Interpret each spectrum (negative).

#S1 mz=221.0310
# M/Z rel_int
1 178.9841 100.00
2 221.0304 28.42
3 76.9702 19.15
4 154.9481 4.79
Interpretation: Likely inorganic or metal-containing ion. RT 495 s. Collision energy 77.

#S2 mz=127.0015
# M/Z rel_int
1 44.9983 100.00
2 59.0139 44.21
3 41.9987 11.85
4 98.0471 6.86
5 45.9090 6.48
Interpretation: Reads as salt cluster ion (C3H4O4Na-). RT 495 s. Collision energy 77.

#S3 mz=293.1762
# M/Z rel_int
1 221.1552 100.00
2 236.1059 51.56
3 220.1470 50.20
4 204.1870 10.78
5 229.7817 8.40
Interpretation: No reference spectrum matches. Formula candidates: C17H25O4- 0.90. RT 495 s. Collision energy 77.

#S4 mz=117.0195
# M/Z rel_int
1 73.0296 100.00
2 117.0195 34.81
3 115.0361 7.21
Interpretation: Ion formula C4H5O4-; adduct and structure open. This scan alone may not settle the call. RT 496 s. Collision energy 77.

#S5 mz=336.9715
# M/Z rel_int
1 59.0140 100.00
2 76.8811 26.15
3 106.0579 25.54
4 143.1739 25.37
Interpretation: Reads as salt cluster ion (C8H12O8NaK2-). This scan alone may not settle the call. RT 496 s. Collision energy 77.

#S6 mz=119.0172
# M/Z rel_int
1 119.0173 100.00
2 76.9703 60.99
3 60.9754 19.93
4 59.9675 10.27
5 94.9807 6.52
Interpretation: Fragments: 76.9703 CHO2S-, 60.9754 CHOS-. Tentative composition C4H7O2S-. The spectrum may be mixed. RT 497 s. Collision energy 77.

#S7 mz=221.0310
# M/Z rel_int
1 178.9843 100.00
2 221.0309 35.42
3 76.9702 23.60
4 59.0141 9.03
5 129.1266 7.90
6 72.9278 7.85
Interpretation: Likely inorganic or metal-containing ion. RT 498 s. Collision energy 77.

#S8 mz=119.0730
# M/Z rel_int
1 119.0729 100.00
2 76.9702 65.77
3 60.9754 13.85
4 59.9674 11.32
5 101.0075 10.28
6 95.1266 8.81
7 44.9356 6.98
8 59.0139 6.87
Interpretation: Likely inorganic or metal-containing ion. The spectrum may be mixed. RT 498 s. Collision energy 77.

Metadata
Organism: Escherichia coli
Mass spectrometer: Thermo Orbitrap Exploris 240
Material: bacterial cell pellet
Strain: clinical isolate
Dose: 4x MIC
Time: 2 h
Data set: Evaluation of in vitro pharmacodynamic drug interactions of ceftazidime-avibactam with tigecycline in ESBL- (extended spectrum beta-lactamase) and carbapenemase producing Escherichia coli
